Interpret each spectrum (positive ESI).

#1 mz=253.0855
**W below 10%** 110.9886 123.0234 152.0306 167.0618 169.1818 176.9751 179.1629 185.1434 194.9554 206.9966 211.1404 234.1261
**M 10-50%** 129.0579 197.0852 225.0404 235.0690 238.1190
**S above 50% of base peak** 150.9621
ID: Best ion formula, uncertain: C16H13O3+. A better scan would help confirm this. Much of the strong signal is not assigned to this ion. Observed at 4790 s. CE 35.

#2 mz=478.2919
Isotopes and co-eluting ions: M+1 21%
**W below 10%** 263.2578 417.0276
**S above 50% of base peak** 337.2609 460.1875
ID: Best ion formula, uncertain: C23H45NO7P+. A better scan would help confirm this. Much of the strong signal is not assigned to this ion. Observed at 4799 s. CE 35.

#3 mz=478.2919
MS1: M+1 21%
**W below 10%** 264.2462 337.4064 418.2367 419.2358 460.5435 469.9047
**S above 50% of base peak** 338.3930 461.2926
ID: Best ion formula, uncertain: C23H45NO7P+. A better scan would help confirm this. Observed at 4800 s. CE 35.

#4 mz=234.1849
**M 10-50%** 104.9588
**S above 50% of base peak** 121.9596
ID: Best ion formula, uncertain: C15H24NO+. A better scan would help confirm this. Much of the strong signal is not assigned to this ion. Observed at 4808 s. CE 35.

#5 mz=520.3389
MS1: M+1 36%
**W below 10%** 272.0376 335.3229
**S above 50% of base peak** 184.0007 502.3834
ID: Best ion formula, uncertain: C26H51NO7P+. Confidence 0.64. Observed at 4810 s. CE 35.
Assigned peaks: 184.0007 C3H7NO6P+

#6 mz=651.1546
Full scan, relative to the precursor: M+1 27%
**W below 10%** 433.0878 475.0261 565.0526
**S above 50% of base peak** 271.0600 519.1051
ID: Formula candidates: C23H32N4O16P+ 0.12. Observed at 4811 s. CE 35.

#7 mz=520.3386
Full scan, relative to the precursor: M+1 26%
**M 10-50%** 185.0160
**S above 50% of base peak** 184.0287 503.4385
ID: Best ion formula, uncertain: C26H51NO7P+. Confidence 0.53. Observed at 4814 s. CE 35.
Assigned peaks: 184.0287 C8H9O3P+•

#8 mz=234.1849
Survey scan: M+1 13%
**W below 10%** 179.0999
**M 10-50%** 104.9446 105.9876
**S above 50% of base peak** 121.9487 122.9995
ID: Best ion formula, uncertain: C15H24NO+. Much of the strong signal is not assigned to this ion. Observed at 4815 s. CE 35.

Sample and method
Listed for the study as a whole: Petroselinum crispum, blank sample
MS platform: LTQ-FT (Thermo Fisher Scientific)
Sample metadata: treatment: greenhouse grown; tissue: shoot; organism: Petroselinum crispum; cultivar: Paramount
Title: LC-MS analysis of parsley
